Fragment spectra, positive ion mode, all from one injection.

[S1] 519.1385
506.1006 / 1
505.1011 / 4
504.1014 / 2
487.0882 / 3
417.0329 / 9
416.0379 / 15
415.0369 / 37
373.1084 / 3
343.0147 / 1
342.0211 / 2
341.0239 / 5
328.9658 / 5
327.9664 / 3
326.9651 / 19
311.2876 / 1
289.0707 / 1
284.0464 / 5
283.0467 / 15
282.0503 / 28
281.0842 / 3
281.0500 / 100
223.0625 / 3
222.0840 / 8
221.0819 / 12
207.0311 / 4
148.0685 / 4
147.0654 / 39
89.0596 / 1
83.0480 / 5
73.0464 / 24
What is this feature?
Reads as siloxane background ion. It comes off at 10.8 min.

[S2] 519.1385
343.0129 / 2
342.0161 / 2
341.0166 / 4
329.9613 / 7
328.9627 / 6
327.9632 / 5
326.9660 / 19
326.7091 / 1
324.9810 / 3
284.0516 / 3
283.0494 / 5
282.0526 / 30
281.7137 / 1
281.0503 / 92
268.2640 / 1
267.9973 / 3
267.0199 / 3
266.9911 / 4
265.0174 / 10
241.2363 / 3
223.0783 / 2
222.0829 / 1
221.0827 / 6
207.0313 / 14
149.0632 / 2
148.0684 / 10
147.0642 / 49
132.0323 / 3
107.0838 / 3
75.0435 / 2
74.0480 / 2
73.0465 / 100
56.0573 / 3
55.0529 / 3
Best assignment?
Reads as siloxane background ion. It comes off at 10.8 min.

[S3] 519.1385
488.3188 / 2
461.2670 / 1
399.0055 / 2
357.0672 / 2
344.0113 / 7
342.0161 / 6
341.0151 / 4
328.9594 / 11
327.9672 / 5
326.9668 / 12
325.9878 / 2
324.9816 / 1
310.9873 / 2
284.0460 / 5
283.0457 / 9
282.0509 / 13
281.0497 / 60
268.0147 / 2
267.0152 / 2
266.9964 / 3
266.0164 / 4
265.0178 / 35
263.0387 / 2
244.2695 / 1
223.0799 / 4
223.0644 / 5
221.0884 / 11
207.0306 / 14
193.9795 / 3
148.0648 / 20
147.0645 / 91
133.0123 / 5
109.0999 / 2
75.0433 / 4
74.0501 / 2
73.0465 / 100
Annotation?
Reads as siloxane background ion. It comes off at 10.8 min.

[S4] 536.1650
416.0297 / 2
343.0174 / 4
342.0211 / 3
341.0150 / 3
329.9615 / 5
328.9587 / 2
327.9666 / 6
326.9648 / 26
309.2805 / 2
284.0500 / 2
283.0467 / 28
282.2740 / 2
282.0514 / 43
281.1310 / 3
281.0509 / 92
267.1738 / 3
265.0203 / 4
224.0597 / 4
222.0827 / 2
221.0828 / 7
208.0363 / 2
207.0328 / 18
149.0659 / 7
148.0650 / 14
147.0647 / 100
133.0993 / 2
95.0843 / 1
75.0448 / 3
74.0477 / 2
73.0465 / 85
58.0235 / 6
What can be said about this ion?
Reads as siloxane background ion. A better scan would help confirm this. It comes off at 10.8 min.

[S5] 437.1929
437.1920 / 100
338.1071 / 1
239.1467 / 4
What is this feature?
Tentative composition C24H30NaO6+. A better scan would help confirm this. It comes off at 10.8 min.

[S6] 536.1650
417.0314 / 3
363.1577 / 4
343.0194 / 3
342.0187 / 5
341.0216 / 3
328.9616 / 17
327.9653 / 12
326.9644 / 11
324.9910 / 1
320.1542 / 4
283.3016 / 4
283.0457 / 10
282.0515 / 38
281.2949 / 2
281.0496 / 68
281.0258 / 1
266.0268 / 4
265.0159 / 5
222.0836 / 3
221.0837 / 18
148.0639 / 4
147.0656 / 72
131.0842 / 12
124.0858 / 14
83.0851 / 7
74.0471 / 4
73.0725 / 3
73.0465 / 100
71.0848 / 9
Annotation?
Reads as siloxane background ion. It comes off at 10.9 min.

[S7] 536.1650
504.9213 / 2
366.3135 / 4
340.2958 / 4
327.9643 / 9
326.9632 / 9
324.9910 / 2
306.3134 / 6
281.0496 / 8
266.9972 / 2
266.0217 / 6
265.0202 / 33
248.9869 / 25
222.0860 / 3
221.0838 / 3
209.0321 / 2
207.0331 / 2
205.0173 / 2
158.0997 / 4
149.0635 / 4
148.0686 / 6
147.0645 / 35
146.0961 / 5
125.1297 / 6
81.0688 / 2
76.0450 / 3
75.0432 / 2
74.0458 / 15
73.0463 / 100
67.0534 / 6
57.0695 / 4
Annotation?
Reads as siloxane background ion. It comes off at 10.9 min.

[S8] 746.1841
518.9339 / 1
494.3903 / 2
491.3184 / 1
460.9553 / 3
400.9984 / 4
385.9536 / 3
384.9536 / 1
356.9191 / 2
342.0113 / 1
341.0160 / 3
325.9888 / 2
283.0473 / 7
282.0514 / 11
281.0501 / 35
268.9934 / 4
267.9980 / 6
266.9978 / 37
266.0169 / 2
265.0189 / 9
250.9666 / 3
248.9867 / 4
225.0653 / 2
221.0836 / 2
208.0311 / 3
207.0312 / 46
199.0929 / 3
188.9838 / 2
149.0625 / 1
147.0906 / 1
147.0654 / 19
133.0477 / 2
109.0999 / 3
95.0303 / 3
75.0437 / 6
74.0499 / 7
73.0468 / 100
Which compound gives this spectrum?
Reads as siloxane background ion. It comes off at 10.9 min.

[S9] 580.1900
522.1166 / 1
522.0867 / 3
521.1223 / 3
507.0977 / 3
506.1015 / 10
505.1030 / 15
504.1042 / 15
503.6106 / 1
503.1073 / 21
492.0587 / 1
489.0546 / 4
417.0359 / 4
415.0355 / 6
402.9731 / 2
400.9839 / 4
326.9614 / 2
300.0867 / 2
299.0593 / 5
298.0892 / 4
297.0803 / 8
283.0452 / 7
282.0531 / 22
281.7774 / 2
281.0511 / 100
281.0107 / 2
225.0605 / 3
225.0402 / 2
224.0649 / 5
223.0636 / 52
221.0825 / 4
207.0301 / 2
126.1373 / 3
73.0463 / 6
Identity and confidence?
Reads as siloxane background ion. It comes off at 10.9 min.

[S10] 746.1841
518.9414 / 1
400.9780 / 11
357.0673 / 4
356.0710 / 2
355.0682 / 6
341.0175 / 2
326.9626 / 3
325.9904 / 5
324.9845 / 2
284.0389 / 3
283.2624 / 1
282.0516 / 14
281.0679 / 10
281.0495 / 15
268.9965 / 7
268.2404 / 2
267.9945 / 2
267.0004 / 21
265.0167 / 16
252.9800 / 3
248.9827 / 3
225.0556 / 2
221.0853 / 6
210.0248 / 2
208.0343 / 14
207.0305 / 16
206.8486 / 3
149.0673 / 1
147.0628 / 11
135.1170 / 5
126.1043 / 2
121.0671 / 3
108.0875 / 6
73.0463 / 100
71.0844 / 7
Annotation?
Reads as siloxane background ion. A better scan would help confirm this. It comes off at 10.9 min.

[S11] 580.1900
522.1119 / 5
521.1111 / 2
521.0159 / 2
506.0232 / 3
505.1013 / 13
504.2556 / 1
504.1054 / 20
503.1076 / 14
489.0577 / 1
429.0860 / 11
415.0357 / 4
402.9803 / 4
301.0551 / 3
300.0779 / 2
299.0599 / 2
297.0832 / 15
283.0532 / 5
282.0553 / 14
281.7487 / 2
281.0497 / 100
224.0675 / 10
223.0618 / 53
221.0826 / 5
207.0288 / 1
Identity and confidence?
Reads as siloxane background ion. It comes off at 10.9 min.

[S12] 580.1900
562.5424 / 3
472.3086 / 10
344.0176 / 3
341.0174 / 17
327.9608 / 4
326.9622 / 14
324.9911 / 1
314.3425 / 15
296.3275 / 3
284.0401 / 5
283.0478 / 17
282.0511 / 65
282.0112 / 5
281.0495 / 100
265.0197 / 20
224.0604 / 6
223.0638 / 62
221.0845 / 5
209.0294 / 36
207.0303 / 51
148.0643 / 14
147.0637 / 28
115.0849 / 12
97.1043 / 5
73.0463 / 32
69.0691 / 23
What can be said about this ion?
Reads as siloxane background ion. It comes off at 10.9 min.

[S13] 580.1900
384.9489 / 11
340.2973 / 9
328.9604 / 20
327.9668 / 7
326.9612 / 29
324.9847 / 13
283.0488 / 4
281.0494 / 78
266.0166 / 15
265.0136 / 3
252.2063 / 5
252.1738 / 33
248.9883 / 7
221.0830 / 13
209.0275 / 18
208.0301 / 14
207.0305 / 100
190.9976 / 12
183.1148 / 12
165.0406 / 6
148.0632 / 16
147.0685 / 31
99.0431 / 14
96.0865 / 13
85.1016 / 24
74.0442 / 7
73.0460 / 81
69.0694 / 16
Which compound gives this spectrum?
Reads as siloxane background ion. It comes off at 10.9 min.

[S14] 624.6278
553.2925 / 5
493.9252 / 4
359.3701 / 9
358.3642 / 8
341.3604 / 14
340.3569 / 23 C22H46NO+
312.2973 / 11
311.2928 / 100 C20H39O2+
282.0514 / 4
281.0512 / 15
268.9947 / 22
266.9978 / 37
221.0849 / 13
207.0699 / 7
147.0637 / 10
133.0493 / 8
103.0944 / 15
102.0909 / 31
101.0583 / 4
100.0738 / 12
89.0599 / 3
88.0759 / 28
85.1013 / 23 C6H13+
85.0839 / 17
83.0489 / 11 C5H7O+
74.0474 / 18
73.0461 / 40
73.0278 / 14 C3H5O2+
72.0872 / 5
71.0849 / 85 C5H11+
71.0729 / 16
70.0659 / 45
58.0724 / 22
57.0702 / 51 C4H9+
57.0331 / 16 C3H5O+
55.0544 / 16 C4H7+
Best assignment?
Tentative composition C40H82NO3+. It comes off at 10.9 min.

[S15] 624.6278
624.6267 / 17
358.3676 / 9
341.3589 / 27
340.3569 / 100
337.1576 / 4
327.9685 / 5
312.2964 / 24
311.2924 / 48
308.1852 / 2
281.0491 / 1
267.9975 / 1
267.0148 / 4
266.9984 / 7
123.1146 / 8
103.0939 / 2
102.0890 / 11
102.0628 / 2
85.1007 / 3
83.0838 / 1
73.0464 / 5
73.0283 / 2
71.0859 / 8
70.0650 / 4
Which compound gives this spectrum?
Composition C40H82NO3+; not identified further. A better scan would help confirm this. It comes off at 10.9 min.

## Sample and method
Mass spectrometer: 6545 Q-TOF LC/MS
Run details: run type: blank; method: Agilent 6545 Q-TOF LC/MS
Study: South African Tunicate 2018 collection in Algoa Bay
